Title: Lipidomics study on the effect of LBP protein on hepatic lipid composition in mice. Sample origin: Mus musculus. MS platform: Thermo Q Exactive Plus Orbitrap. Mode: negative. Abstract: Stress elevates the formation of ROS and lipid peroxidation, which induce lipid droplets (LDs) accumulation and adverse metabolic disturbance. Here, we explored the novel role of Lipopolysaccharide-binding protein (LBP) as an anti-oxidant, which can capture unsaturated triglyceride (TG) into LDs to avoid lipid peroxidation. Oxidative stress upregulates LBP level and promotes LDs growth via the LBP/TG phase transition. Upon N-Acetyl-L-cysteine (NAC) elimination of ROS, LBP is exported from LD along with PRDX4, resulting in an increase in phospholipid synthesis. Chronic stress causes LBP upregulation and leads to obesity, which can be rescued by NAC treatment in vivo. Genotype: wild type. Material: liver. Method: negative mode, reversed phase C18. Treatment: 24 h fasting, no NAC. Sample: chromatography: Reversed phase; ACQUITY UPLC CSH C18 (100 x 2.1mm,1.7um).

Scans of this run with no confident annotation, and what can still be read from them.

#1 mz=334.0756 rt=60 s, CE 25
89.0235 <4>, 112.9846 <100> = C2F3O2-, 124.0064 <94>
Assignment: Ion C10H15F3NO8-, likely [M+CF3COO]- of C8H15NO6; structure open. This ion alone may not settle the call.

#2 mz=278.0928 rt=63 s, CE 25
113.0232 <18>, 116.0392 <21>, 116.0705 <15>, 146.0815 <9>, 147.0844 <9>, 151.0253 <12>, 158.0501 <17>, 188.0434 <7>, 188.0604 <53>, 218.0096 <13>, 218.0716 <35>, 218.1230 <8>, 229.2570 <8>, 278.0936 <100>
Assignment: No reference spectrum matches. Formula: undetermined. Neutral losses: C2H4O2 to 218.0716, C6H10O5 to 116.0392.

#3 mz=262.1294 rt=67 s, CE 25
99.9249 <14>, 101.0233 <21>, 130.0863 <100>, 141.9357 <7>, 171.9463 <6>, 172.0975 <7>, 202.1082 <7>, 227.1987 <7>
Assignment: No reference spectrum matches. Formula: undetermined. Neutral losses: C5H8O4 to 130.0863.

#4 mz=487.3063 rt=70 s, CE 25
112.9840 <5>, 126.9121 <4>, 279.1221 <6>, 301.2197 <4>, 407.2950 <24> = C28H39O2- (CH4O4 lost), 423.2928 <4>, 425.3065 <63> = C28H41O3- (CH2O3 lost), 447.3200 <3>, 469.2962 <6> = C29H41O5- (H2O lost), 487.3055 <100> = C29H43O6- precursor
Assignment: Ion C29H43O6-, likely [M-H]- of C29H44O6; structure open.
Candidates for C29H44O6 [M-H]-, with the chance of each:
  CC1CCC2(C(=O)O)CCC3(C)C(=CCC4C5CCC(O)C(C)(C(=O)O)C5CCC43C)C2C1(C)O: 0.11
  CC1CCC2(C(=O)O)CCC3(C)C(=CCC4C5(C)CCC(O)C(C(=O)O)C5CCC43C)C2C1(C)O: 0.05
  CC1(C)CCC2C(O)C(=O)C3(C)C(=CCC4C5(C)CC(O)C(O)C(C)(C(=O)O)C5CCC43C)C2C1: 0.05
  not listed: 0.79

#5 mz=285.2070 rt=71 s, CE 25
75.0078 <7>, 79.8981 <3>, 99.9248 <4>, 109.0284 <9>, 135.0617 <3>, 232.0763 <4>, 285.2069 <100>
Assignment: Tentative composition C16H29O4-.

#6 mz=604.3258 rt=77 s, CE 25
110.9419 <39>, 143.0506 <33> = C10H7O-, 144.9471 <32>, 294.9516 <41>, 319.2280 <65> = C20H31O3-, 336.3391 <36>, 544.3027 <100> = C27H47NO8P- (C2H4O2 lost)
Assignment: Tentative composition C29H51NO10P-. This ion alone may not settle the call.

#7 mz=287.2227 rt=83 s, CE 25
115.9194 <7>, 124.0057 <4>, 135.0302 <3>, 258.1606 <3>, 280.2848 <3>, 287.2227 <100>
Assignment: Tentative composition C16H31O4-.

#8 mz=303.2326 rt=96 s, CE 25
81.0862 <1>, 205.1949 <2>, 259.2433 <8> = C19H31- (CO2 lost), 285.2220 <1> = C20H29O- (H2O lost), 301.2075 <1>, 303.2328 <100> = C20H31O2- precursor
Assignment: A weak lead: FA 20:4, C20H32O2, [M-H]-.

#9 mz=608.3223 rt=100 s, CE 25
78.9577 <4>, 89.0231 <3>, 152.9948 <15> = C3H6O5P-, 196.0375 <18> = C5H11NO5P-, 214.0480 <4> = C5H13NO6P-, 268.0593 <18> = C8H15NO7P-, 279.2328 <100> = C18H31O2-, 301.2141 <3>, 327.2336 <7> = C22H31O2-, 476.2782 <57> = C23H43NO7P-, 518.2913 <5>, 524.2825 <4>, 608.3226 <60> = C28H51NO11P- precursor
Assignment: Tentative composition C28H51NO11P-. This ion alone may not settle the call.

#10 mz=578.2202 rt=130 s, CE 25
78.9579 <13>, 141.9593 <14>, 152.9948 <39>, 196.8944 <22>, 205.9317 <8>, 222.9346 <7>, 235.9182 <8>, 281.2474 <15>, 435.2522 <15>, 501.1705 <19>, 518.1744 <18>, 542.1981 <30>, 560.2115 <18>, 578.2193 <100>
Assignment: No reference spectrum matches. Formula: undetermined. Neutral losses: 2 H2O to 542.1981.

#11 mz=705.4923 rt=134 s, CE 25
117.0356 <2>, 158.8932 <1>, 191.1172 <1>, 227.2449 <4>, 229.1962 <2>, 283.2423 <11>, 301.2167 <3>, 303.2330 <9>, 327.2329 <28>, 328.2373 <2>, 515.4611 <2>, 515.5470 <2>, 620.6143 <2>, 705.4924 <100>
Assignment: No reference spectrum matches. Formula: undetermined.

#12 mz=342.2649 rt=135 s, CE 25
104.0343 <10> = C3H6NO3-, 237.2221 <4> = C16H29O-, 266.2488 <10> = C17H32NO- (C2H4O3 lost), 280.2643 <13> = C18H34NO- (CH2O3 lost), 294.2435 <14> = C18H32NO2- (CH4O2 lost), 312.2543 <62> = C18H34NO3- (CH2O lost), 342.2650 <100> = C19H36NO4- precursor
Assignment: [M-H]- of C19H37NO4; probably Ser-C16:0, CCCCCCCCCCCCCCCC(=O)NC(CO)C(=O)O or a near isomer. Class: Carboxylic acids and derivatives.
Candidates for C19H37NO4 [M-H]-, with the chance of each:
  Ser-C16:0, CCCCCCCCCCCCCCCC(=O)NC(CO)C(=O)O: 0.79
  not listed: 0.21

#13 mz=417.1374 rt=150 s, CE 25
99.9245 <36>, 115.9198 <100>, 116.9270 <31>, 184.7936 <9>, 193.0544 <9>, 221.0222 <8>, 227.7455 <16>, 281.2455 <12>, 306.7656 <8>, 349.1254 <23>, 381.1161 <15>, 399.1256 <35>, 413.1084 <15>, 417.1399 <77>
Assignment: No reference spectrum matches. Formula: undetermined. Neutral losses: H2O to 399.1256, 2 H2O to 381.1161.

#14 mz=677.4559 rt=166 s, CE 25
153.9835 <8>, 154.0612 <19>, 229.1958 <7> = C17H25-, 283.2420 <59> = C21H31-, 327.2325 <91> = C22H31O2-, 406.2498 <7>, 677.4567 <100> = C44H62NaO4- precursor
Assignment: Tentative composition C44H62NaO4-. This ion alone may not settle the call.

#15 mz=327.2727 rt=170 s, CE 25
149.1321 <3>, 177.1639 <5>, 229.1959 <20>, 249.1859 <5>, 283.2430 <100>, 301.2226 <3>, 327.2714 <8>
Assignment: Tentative composition C19H36NO3-. The selected precursor is its M+1 isotope peak. The spectrum may be mixed.
